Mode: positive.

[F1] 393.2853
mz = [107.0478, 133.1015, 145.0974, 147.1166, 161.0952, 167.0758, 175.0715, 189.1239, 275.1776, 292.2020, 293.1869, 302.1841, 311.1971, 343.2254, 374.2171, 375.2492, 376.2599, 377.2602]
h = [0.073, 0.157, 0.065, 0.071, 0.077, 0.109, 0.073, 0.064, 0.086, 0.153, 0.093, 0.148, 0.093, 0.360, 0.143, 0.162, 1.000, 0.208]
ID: [M+NH4]+ of C21H33N3O3; best candidate, uncertain: CC(C)(C)C(=O)Nc1cc(NC(=O)C(C)(C)C)cc(NC(=O)C(C)(C)C)c1. Likely class: Benzene and substituted derivatives. This scan alone may not settle the call. (p = 0.61). tR 223 s.
Peaks: 133.1015 C10H13+; 145.0974 C6H13N2O2+; 147.1166 C11H15+; 161.0952 C11H13O+; 189.1239 C8H17N2O3+; 292.2020 C16H26N3O2+; 293.1869 C16H25N2O3+; 343.2254 C20H29N3O2+•; 375.2492 C21H33N3O3+•; 376.2599 C21H34N3O3+ loss of NH3
Structure candidates for C21H33N3O3 [M+NH4]+, most likely first: 0.61 CC(C)(C)C(=O)Nc1cc(NC(=O)C(C)(C)C)cc(NC(=O)C(C)(C)C)c1; 0.04 N-[3,5-bis(2-methylbutanoylamino)phenyl]-2-methylbutanamide, CCC(C)C(=O)Nc1cc(NC(=O)C(C)CC)cc(NC(=O)C(C)CC)c1; 0.35 other

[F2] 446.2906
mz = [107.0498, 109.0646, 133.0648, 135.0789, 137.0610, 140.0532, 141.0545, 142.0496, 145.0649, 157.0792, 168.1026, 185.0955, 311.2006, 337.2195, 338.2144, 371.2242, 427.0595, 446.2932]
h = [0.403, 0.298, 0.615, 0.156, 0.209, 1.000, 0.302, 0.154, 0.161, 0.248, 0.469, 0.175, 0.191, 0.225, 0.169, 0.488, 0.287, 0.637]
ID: Ion formula probably C26H40NO5+. tR 226 s.

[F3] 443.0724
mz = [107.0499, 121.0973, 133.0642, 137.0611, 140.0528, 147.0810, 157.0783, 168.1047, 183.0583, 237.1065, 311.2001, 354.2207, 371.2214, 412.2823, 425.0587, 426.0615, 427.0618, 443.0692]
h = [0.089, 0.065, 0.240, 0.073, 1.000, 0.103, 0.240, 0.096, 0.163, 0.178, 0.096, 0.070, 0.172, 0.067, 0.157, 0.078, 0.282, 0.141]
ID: Ion formula probably C17H26Cl3N2O3S+. Likely class: Fatty Acyls. (p = 0.65). tR 226 s.
Peaks: 107.0499 C7H7O+; 121.0973 C4H13N2O2+; 133.0642 C9H9O+; 140.0528 C7H10NS+; 147.0810 C10H11O+; 425.0587 C17H24Cl3N2O2S+ loss of H2O; 443.0692 C17H26Cl3N2O3S+ precursor
Structure candidates for C17H25Cl3N2O3S [M+H]+, most likely first: 0.13 CC(=CC(O)C(O)CC(C)C(Cl)(Cl)Cl)C(=O)NC(c1nccs1)C(C)C (in silico); 0.87 other

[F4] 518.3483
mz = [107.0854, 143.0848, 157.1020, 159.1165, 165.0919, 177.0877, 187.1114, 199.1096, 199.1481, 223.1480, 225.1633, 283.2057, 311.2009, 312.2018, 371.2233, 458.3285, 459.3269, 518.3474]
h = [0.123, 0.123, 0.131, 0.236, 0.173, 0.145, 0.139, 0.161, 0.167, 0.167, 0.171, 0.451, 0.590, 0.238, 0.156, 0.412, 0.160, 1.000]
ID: Ion formula probably C30H48NO6+. (p = 0.63). tR 228 s.
Peaks: 107.0854 C8H11+; 143.0848 C11H11+; 157.1020 C12H13+; 159.1165 C12H15+; 165.0919 C10H13O2+; 187.1114 C13H15O+; 199.1481 C15H19+; 223.1480 C17H19+; 225.1633 C17H21+; 283.2057 C20H27O+; 311.2009 C21H27O2+; 371.2233 C23H31O4+; 458.3285 C28H44NO4+ loss of C2H4O2; 518.3474 C30H48NO6+ precursor

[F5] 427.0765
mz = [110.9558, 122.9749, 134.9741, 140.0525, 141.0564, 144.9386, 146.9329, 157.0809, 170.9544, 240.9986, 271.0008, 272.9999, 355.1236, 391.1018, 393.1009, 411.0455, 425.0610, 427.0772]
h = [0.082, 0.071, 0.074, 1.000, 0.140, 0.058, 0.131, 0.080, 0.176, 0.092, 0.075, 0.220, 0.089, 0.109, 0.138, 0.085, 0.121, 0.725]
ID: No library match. Candidate ion formulas, none certain: C19H20N2NaO4S2+ (78% of fragment height). tR 231 s.

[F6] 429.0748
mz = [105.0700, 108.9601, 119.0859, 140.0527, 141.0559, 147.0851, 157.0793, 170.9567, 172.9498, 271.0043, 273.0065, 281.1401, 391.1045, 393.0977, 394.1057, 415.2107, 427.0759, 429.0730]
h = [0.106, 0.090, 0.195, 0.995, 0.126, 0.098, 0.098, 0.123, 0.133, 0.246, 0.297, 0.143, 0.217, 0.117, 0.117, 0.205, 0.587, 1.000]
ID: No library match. Formula: undetermined. Neutral losses: HCl to 393.0977. Fragments with one fitting formula: 119.0859 C9H11+, 105.0700 C8H9+. tR 232 s.

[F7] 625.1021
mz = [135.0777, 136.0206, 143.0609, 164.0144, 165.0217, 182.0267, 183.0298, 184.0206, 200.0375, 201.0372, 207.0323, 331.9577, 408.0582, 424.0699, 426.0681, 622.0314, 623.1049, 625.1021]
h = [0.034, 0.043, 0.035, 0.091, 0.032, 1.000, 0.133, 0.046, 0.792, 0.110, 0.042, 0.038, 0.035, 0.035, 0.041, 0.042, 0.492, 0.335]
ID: Ion formula probably C24H26FN6O7S3+. (p = 0.51). tR 233 s.
Peaks: 136.0206 C7H6NS+; 182.0267 C8H8NO2S+; 625.1021 C24H26FN6O7S3+ precursor

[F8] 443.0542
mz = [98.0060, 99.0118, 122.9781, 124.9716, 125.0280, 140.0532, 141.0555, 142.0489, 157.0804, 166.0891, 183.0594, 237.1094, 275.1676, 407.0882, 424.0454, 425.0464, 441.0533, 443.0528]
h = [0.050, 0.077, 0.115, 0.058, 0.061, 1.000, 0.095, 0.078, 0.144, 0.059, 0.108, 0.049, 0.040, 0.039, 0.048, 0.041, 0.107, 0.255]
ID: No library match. Candidate ion formulas, none certain: C17H16FN2O9S+ (75% of fragment height). tR 246 s.

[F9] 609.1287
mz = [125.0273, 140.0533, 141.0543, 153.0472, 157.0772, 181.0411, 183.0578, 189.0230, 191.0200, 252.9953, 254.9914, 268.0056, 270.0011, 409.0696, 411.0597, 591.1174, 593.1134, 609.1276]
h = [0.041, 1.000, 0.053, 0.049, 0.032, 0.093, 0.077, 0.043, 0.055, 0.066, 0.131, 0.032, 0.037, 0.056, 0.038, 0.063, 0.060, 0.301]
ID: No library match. Formula: undetermined. tR 257 s.

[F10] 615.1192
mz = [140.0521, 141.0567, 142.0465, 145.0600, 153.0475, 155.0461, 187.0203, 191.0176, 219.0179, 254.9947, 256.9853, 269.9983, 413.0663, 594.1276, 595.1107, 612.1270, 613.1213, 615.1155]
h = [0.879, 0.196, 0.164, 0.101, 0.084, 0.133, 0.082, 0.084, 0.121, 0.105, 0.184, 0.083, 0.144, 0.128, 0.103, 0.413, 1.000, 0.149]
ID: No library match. Formula: undetermined. Neutral losses: HF to 595.1107. Fragments with one fitting formula: 145.0600 C5H9N2O3+. tR 257 s.

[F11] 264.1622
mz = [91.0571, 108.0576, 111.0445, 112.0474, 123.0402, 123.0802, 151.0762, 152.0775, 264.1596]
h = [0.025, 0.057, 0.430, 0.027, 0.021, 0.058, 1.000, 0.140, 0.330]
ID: Ion formula probably C15H22NO3+. (p = 0.76). tR 297 s.
Peaks: 111.0445 C6H7O2+; 123.0802 C8H11O+; 151.0762 C9H11O2+; 264.1596 C15H22NO3+ precursor

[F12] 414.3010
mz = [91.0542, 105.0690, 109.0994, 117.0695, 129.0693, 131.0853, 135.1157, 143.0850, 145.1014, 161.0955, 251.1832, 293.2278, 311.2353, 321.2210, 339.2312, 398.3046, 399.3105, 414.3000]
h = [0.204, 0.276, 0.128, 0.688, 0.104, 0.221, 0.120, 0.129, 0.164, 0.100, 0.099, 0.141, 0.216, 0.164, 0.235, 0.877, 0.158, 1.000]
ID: The ion is C26H40NO3+. (p = 0.95). tR 298 s.
Peaks: 91.0542 C7H7+; 105.0690 C8H9+; 117.0695 C9H9+; 129.0693 C10H9+; 131.0853 C10H11+; 135.1157 C10H15+; 143.0850 C11H11+; 145.1014 C11H13+; 161.0955 C11H13O+; 293.2278 C22H29+; 311.2353 C22H31O+; 321.2210 C23H29O+ loss of C3H11NO2; 339.2312 C23H31O2+ loss of C3H9NO; 414.3000 C26H40NO3+ precursor

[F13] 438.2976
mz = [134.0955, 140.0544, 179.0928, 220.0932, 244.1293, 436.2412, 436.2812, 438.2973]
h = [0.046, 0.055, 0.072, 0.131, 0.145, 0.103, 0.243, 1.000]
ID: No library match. Candidate ion formulas, none certain: C21H45NO6P+ (86% of fragment height); C23H40N3O5+ (86% of fragment height). tR 299 s.

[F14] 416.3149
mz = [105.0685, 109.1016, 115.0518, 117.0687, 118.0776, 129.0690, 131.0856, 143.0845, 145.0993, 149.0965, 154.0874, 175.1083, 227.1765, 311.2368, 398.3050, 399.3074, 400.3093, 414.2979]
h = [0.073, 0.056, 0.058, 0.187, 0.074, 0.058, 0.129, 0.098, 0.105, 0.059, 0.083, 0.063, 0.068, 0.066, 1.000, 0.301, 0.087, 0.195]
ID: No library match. Formula: undetermined. Neutral losses: H2O to 398.3050. Fragments with one fitting formula: 149.0965 C10H13O+, 131.0856 C10H11+, 109.1016 C8H13+. tR 300 s.

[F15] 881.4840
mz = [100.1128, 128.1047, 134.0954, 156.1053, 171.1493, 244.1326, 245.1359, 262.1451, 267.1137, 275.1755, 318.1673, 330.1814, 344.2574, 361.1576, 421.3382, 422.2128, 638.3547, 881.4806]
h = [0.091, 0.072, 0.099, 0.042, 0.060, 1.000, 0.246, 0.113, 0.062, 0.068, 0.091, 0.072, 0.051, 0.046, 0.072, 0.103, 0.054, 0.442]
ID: Tentatively Carriebowmide, CCCC1NC(=O)C(C)NC(=O)C(CC(C)C)N(C)C(=O)C(Cc2ccccc2)NC(=O)C(CC[S+](C)[O-])NC(=O)C(Cc2ccccc2)N(C)C(=O)C(C(C)C)OC(=O)C1C or a related isomer (C46H68N6O9S, [M+H]+). Likely class: Peptidomimetics. (p = 0.51). tR 300 s.
Peaks: 100.1128 C6H14N+; 134.0954 C9H12N+; 171.1493 C9H19N2O+; 244.1326 C15H18NO2+; 262.1451 C15H20NO3+; 275.1755 C16H23N2O2+; 344.2574 C22H34NO2+; 881.4806 C46H69N6O9S+ precursor
Structure candidates for C46H68N6O9S [M+H]+, most likely first: 0.41 Carriebowmide, CCCC1NC(=O)C(C)NC(=O)C(CC(C)C)N(C)C(=O)C(Cc2ccccc2)NC(=O)C(CC[S+](C)[O-])NC(=O)C(Cc2ccccc2)N(C)C(=O)C(C(C)C)OC(=O)C1C; 0.59 other

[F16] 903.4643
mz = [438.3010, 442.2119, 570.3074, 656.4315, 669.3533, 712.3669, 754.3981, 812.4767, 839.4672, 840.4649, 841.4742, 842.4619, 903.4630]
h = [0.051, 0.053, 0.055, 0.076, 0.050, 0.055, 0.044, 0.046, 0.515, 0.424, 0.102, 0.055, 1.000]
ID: Likely formula C46H68N6O9S ([M+Na]+, ion C46H68N6NaO9S+). (p = 0.74). tR 301 s.
Structure candidates for C46H68N6O9S [M+Na]+, most likely first: 0.37 Carriebowmide, CCCC1NC(=O)C(C)NC(=O)C(CC(C)C)N(C)C(=O)C(Cc2ccccc2)NC(=O)C(CC[S+](C)[O-])NC(=O)C(Cc2ccccc2)N(C)C(=O)C(C(C)C)OC(=O)C1C; 0.63 other

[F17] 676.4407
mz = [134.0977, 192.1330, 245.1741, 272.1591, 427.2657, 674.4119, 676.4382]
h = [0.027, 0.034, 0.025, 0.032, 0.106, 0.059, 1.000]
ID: Tentatively dragonamide A, C#CCCCCC(C)C(=O)N(C)C(C(=O)N(C)C(C(=O)N(C)C(C(=O)N(C)C(Cc1ccccc1)C(N)=O)C(C)C)C(C)C)C(C)C or a related isomer (C37H59N5O5, [M+Na]+). Likely class: Carboxylic acids and derivatives. This ion alone may not settle the call. (p = 0.69). tR 312 s.
Peaks: 192.1330 C7H18N3O3+; 427.2657 C22H36N4NaO3+; 676.4382 C37H59N5NaO5+ precursor

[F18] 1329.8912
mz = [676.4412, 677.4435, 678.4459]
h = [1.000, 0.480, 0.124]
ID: The ion is C74H118N10NaO10+. This ion alone may not settle the call. Some main peaks are unassigned, so the spectrum may be mixed. tR 314 s.

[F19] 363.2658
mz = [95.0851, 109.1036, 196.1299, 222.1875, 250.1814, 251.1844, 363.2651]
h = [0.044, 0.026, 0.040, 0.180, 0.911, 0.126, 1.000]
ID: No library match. Candidate ion formulas, none certain: C21H35N2O3+ (51% of fragment height). tR 316 s.

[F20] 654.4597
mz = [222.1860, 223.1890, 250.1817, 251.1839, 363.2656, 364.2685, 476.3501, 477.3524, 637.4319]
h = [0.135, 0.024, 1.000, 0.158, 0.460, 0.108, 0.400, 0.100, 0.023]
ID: [M+H]+ of C37H59N5O5; probably dragonamide A, C#CCCCCC(C)C(=O)N(C)C(C(=O)N(C)C(C(=O)N(C)C(C(=O)N(C)C(Cc1ccccc1)C(N)=O)C(C)C)C(C)C)C(C)C or a near isomer. Likely class: Carboxylic acids and derivatives. (p = 0.74). tR 317 s.
Peaks: 222.1860 C14H24NO+; 250.1817 C15H24NO2+
Structure candidates for C37H59N5O5 [M+H]+, most likely first: 0.74 dragonamide A, C#CCCCCC(C)C(=O)N(C)C(C(=O)N(C)C(C(=O)N(C)C(C(=O)N(C)C(Cc1ccccc1)C(N)=O)C(C)C)C(C)C)C(C)C; 0.26 other

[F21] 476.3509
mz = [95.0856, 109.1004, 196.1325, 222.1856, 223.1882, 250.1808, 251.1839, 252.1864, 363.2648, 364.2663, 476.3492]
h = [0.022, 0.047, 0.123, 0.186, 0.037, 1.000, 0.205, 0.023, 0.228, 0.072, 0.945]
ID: Likely formula C27H45N3O4 ([M+H]+, ion C27H46N3O4+). (p = 0.89). tR 318 s.
Peaks: 109.1004 C8H13+; 196.1325 C11H18NO2+; 222.1856 C14H24NO+; 250.1808 C15H24NO2+; 363.2648 C21H35N2O3+; 476.3492 C27H46N3O4+ precursor
Structure candidates for C27H45N3O4 [M+H]+, most likely first: 0.21 C#CCCCCC(C)C(=O)N(C)C(C(=O)N(C)C(C(=O)N1CCCC1C(C)=O)C(C)C)C(C)C (in silico); 0.79 other

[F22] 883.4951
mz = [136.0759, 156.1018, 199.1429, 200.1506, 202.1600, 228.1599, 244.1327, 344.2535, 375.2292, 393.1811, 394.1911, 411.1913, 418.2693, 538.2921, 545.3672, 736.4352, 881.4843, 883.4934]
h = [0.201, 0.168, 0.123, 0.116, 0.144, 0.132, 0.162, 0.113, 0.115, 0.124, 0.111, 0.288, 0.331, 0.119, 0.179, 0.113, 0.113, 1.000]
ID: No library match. Formula: undetermined. tR 320 s.

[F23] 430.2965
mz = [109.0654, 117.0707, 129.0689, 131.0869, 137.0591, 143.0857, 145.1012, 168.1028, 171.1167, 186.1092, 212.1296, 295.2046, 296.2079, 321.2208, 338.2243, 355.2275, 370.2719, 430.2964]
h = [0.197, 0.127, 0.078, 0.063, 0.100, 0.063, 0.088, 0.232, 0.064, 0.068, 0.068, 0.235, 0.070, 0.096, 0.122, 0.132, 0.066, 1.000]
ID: Ion formula probably C26H40NO4+. (p = 0.63). tR 326 s.
Peaks: 109.0654 C7H9O+; 117.0707 C9H9+; 129.0689 C10H9+; 137.0591 C8H9O2+; 143.0857 C11H11+; 145.1012 C11H13+; 168.1028 C9H14NO2+; 171.1167 C13H15+; 295.2046 C21H27O+; 321.2208 C23H29O+; 338.2243 C23H30O2+•; 355.2275 C23H31O3+ loss of C3H9NO; 370.2719 C24H36NO2+ loss of C2H4O2; 430.2964 C26H40NO4+ precursor

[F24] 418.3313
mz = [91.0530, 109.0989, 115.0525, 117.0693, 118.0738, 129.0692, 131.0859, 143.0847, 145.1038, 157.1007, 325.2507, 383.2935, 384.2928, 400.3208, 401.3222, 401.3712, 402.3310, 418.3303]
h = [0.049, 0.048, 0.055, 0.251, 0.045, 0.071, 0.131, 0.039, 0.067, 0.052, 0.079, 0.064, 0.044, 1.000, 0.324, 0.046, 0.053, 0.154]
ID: Likely formula C26H43NO3 ([M+H]+, ion C26H44NO3+). (p = 0.76). tR 329 s.
Peaks: 117.0693 C9H9+; 129.0692 C10H9+; 131.0859 C10H11+; 157.1007 C12H13+; 325.2507 C23H33O+ loss of C3H11NO2; 383.2935 C26H39O2+ loss of H2O + NH3; 400.3208 C26H42NO2+ loss of H2O; 418.3303 C26H44NO3+ precursor
Structure candidates for C26H43NO3 [M+H]+, most likely first: 0.13 CCCCCC(O)C=CCCCCC(CCN)C(CCc1ccccc1)CC(=O)O; 0.87 other

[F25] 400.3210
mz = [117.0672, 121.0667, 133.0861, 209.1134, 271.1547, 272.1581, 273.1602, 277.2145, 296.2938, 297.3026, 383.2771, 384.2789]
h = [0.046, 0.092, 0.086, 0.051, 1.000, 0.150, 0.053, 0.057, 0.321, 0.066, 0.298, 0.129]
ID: The ion is C26H42NO2+. This ion alone may not settle the call. tR 331 s.

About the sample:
Species: Cyanobacteria
Acquired on: maXis
Dataset: Cyanobacteria Plate 32 33 34
Tags: cyanobacterial extracts
MassIVE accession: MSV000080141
